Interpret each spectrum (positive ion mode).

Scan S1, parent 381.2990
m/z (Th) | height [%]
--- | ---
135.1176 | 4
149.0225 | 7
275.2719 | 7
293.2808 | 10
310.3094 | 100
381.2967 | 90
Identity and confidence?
Ion formula probably C21H42NaO4+. Another ion of the same compound would help confirm this. Observed at 218 s.

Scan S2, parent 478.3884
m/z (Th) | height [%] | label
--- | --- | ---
88.1130 | 100 | C5H14N+
284.2943 | 18 | C18H38NO+
449.3356 | 21 | 
478.3869 | 34 | precursor
Annotation?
Ion formula probably C29H52NO4+. Observed at 229 s.

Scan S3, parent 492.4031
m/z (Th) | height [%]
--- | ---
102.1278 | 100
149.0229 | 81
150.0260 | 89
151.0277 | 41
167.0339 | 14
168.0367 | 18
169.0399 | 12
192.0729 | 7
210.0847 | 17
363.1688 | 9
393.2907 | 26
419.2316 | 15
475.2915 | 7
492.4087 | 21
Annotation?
Ion formula probably C30H54NO4+. A better scan would help confirm this. Observed at 232 s.

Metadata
This injection: run type: pooled QC
Title: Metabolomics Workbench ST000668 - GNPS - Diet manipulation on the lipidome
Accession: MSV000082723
